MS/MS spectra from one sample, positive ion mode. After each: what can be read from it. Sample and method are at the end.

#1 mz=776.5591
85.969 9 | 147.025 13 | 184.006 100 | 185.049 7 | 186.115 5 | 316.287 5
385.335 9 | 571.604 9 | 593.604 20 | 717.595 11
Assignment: Tentative composition C45H79NO7P+. This scan alone may not settle the call. Eluted at 29.3 min.

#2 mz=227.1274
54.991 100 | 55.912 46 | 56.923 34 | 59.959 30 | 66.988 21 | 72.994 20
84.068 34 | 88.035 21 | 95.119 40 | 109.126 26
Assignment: Tentative composition C12H19O4+. This scan alone may not settle the call. Much of the strong signal is not assigned to this ion. Eluted at 29.2 min.

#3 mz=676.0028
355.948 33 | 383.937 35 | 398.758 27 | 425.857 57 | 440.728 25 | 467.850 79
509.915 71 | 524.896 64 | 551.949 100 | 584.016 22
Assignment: Reads as inorganic or metal-containing ion. Eluted at 29.2 min.

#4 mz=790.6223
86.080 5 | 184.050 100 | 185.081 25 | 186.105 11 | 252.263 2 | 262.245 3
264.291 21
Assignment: Tentative composition C44H87NO8P+. The selected precursor is its M+2 isotope peak. Eluted at 29.3 min.

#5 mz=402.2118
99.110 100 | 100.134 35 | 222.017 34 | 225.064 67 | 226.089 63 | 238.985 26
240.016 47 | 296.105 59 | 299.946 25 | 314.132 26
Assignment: Reads as siloxane background ion. This scan alone may not settle the call. Eluted at 29.2 min.

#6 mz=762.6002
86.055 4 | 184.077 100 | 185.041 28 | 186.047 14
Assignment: Ion formula C42H85NO8P+; adduct and structure open. Eluted at 29.2 min.

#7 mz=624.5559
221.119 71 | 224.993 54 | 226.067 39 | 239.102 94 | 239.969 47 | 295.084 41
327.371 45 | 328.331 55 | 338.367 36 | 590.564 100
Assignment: Ion formula C38H74NO5+; adduct and structure open. This scan alone may not settle the call. Much of the strong signal is not assigned to this ion. Eluted at 29.3 min.

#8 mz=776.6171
86.068 9 | 147.025 11 | 184.064 100 | 185.003 12 | 186.042 8 | 385.210 13
571.507 6 | 593.622 16 C40H81O2+ | 635.561 6 C40H75O5+ | 717.593 10
Assignment: Tentative composition C43H87NO8P+. Eluted at 29.3 min.

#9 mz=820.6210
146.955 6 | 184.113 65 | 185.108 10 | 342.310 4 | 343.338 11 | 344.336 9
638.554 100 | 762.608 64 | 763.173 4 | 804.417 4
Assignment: Ion formula C48H87NO7P+; adduct and structure open. This scan alone may not settle the call. Eluted at 29.3 min.

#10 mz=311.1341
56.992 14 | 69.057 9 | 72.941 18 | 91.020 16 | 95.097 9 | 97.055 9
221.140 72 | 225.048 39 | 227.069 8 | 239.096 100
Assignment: Reads as siloxane background ion. This scan alone may not settle the call. Eluted at 29.3 min.

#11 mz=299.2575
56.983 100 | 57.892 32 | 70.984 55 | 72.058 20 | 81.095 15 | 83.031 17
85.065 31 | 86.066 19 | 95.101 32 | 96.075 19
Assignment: Tentative composition C18H35O3+. This scan alone may not settle the call. Much of the strong signal is not assigned to this ion. Eluted at 29.2 min.

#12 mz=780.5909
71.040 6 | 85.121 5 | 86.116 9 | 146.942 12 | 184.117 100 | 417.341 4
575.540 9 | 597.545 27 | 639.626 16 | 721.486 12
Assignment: Tentative composition C45H83NO7P+. Much of the strong signal is not assigned to this ion. Eluted at 29.2 min.

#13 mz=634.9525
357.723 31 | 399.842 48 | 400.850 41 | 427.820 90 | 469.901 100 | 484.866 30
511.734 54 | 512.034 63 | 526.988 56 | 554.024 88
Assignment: Reads as inorganic or metal-containing ion. Eluted at 29.3 min.

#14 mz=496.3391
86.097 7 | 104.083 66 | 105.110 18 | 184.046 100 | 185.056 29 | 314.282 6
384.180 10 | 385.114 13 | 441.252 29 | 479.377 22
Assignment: Tentative composition C24H51NO7P+. Eluted at 29.2 min.

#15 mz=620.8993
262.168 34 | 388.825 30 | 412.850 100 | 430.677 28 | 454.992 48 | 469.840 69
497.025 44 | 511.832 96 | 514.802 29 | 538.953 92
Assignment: Reads as inorganic or metal-containing ion. Eluted at 29.2 min.

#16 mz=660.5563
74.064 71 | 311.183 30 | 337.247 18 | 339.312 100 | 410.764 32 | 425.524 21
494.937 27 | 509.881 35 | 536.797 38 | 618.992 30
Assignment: Tentative composition C41H74NO5+. Much of the strong signal is not assigned to this ion. Eluted at 29.2 min.

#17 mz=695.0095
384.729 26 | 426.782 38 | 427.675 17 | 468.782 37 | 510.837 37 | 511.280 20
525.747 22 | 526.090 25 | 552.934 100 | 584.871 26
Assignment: Reads as inorganic or metal-containing ion. Eluted at 29.2 min.

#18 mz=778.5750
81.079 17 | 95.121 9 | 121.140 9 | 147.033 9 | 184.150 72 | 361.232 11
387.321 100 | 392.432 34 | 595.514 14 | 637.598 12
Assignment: Tentative composition C45H81NO7P+. This scan alone may not settle the call. Eluted at 29.2 min.

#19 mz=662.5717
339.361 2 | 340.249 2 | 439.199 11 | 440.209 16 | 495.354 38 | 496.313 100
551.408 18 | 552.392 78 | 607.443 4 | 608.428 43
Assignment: Ion formula C41H76NO5+; adduct and structure open. This scan alone may not settle the call. Much of the strong signal is not assigned to this ion. Eluted at 29.2 min.

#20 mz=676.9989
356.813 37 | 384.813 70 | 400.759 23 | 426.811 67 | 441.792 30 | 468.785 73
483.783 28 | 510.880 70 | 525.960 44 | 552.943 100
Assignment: Reads as inorganic or metal-containing ion. Eluted at 29.2 min.

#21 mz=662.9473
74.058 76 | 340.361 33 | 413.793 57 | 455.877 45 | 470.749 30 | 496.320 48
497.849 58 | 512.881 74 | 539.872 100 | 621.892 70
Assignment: Reads as inorganic or metal-containing ion. This scan alone may not settle the call. Eluted at 29.2 min.

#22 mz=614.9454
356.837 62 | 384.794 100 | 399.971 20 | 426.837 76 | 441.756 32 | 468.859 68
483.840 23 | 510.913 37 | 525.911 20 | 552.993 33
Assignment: Reads as inorganic or metal-containing ion. Eluted at 29.2 min.

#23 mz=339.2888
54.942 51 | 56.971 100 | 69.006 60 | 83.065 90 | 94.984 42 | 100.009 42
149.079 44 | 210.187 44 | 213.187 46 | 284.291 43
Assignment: Tentative composition C21H39O3+. May be an in-source fragment. Much of the strong signal is not assigned to this ion. Eluted at 29.2 min.

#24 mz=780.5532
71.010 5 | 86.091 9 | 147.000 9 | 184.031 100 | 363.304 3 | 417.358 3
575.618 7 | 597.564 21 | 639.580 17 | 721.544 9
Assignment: Likely the lipid PC 36:5 (C44H78NO8P, [M+H]+). Eluted at 29.2 min.

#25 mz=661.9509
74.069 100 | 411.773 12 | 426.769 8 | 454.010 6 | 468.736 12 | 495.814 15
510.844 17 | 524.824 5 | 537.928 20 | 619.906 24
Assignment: Reads as inorganic or metal-containing ion. Eluted at 29.2 min.

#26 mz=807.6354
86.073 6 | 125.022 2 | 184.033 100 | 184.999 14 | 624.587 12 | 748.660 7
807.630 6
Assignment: Tentative composition C45H89N2NaO6P+. This scan alone may not settle the call. Eluted at 29.3 min.

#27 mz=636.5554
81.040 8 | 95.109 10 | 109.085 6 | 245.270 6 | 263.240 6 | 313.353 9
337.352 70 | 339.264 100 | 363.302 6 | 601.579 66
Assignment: Ion formula C39H74NO5+; adduct and structure open. This scan alone may not settle the call. Much of the strong signal is not assigned to this ion. Eluted at 29.2 min.

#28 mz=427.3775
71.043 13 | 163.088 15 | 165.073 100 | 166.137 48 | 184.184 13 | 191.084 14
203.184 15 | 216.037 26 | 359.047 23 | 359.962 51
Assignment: Tentative composition C26H51O4+. This scan alone may not settle the call. Much of the strong signal is not assigned to this ion. Eluted at 29.2 min.

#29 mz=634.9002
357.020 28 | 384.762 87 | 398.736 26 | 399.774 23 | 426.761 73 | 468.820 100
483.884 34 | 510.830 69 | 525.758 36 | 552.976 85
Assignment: Reads as inorganic or metal-containing ion. Eluted at 29.3 min.

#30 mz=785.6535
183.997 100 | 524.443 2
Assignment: Tentative composition C45H90N2O6P+. Much of the strong signal is not assigned to this ion. Eluted at 29.3 min.

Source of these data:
Sample origin: Homo sapiens
Mass spectrometer: Orbitrap Eclipse
Preparation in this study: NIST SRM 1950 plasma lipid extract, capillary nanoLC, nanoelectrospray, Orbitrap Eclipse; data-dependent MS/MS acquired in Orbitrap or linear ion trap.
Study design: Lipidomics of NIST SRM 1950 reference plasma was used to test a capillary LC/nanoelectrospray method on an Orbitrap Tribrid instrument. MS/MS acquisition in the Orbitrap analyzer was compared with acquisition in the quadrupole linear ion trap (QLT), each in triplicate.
Method: MS/MS in quadrupole linear ion trap
Material: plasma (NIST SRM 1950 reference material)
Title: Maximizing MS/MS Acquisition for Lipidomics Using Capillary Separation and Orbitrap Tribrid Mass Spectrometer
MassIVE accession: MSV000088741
